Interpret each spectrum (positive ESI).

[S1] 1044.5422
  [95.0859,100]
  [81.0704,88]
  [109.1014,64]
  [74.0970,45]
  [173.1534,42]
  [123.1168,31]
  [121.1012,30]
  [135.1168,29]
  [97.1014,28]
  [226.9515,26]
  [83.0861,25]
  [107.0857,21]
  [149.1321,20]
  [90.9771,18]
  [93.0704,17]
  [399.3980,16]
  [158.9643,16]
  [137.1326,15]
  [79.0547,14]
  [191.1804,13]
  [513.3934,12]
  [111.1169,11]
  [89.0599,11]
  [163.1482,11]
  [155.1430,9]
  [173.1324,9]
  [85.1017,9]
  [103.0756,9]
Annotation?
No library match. Formula: undetermined. Small ions: 173.1534 C10H21O2+, 163.1482 C12H19+, 155.1430 C10H19O+, 149.1321 C11H17+, 137.1326 C10H17+, 111.1169 C8H15+, 109.1014 C8H13+, 107.0857 C8H11+, 103.0756 C5H11O2+, 97.1014 C7H13+, 95.0859 C7H11+, 93.0704 C7H9+, 89.0599 C4H9O2+, 85.1017 C6H13+, 81.0704 C6H9+, 79.0547 C6H7+. Eluted at 809 s.

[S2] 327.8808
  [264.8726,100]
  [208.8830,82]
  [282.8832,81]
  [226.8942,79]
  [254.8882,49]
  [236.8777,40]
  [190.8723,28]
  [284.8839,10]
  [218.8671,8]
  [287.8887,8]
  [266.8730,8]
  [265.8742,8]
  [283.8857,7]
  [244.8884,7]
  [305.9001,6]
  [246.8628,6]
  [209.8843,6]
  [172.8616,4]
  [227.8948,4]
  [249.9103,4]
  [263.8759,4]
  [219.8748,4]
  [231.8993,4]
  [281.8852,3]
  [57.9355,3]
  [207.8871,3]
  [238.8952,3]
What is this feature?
Reads as inorganic or metal-containing ion. Eluted at 821 s.

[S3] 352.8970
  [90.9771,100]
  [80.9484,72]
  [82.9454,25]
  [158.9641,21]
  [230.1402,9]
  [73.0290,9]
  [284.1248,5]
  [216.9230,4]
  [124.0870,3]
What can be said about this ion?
Reads as inorganic or metal-containing ion. Eluted at 815 s.

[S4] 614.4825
  [89.0602,100] = C4H9O2+
  [133.0855,50]
  [74.0969,19]
  [177.1113,14] = C8H17O4+
  [95.0854,13] = C7H11+
  [254.1897,13] = C18H24N+
  [109.1013,11] = C8H13+
  [121.1007,11]
  [57.0703,10] = C4H9+
  [253.1950,10] = C19H25+
  [191.1785,10] = C14H23+
  [161.1316,10] = C12H17+
  [81.0700,9] = C6H9+
  [173.1318,9]
  [107.0854,9] = C8H11+
  [133.1001,8]
  [149.0959,8] = C10H13O+
  [175.1473,7] = C13H19+
  [119.0858,7] = C9H11+
  [105.0697,7] = C8H9+
  [257.2249,7]
  [123.1168,7]
  [185.1313,6]
  [87.0442,6] = C4H7O2+
  [135.1164,6]
  [69.0704,5] = C5H9+
  [97.1012,5] = C7H13+
  [90.0631,5]
Annotation?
Likely formula C31H64O10 ([M+NH4]+, ion C31H68NO10+). Class: Organooxygen compounds. A better scan would help confirm this. Eluted at 808 s.
Structure candidates for C31H64O10 [M+NH4]+, most likely first: CCCCCCCCCCCCCOCCOCCOCCOCCOCCOCCOCCOCCOCCO: 28% | none of these: 72%

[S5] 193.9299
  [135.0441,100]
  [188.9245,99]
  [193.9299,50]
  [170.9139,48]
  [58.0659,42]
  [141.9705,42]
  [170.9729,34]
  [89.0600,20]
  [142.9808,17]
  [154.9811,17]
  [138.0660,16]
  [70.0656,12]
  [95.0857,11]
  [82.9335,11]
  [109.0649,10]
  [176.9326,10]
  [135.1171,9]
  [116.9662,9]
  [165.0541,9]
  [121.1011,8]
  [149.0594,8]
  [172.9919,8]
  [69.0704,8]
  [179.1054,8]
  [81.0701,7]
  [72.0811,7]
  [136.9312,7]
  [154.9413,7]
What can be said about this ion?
Reads as inorganic or metal-containing ion. A better scan would help confirm this. Eluted at 857 s.

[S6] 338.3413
  [60.0451,100] = C2H6NO+
  [338.3420,51] = C22H44NO+ precursor
  [72.0450,32] = C3H6NO+
  [69.0705,30] = C5H9+
  [57.0706,29] = C4H9+
  [71.0861,27] = C5H11+
  [73.0290,26]
  [97.1016,25] = C7H13+
  [83.0861,21] = C6H11+
  [111.1171,17] = C8H15+
  [85.1014,13] = C6H13+
  [55.0548,9] = C4H7+
  [296.3311,9] = C20H42N+ (C2H2O lost)
  [270.2421,8]
  [64.9779,7]
  [303.3295,5]
  [142.9380,5]
  [90.9767,4]
  [73.0480,4]
  [270.1093,3]
What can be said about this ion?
Likely formula C22H43NO ([M+H]+, ion C22H44NO+). Eluted at 815 s.
Structure candidates for C22H43NO [M+H]+, most likely first: N-[(E,7R,11R)-3,7,11,15-tetramethylhexadec-2-enyl]acetamide, CC(=O)NCC=C(C)CCCC(C)CCCC(C)CCCC(C)C: 28% | CCCCCCCCC=CCCCCCCCCCCNC(C)=O (in silico): 8% | none of these: 64%

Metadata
Source given for the study: environmental samples
Instrument: Q Exactive HF
Preparation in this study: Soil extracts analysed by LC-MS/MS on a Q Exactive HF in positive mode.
Setting: forest
Material: forest soil
Method: positive mode LC-MS/MS, Q Exactive HF
Project: Tuebingen Forest Soil Meta-Metabolome
Keywords: Soil, Meta-Metabolome
MassIVE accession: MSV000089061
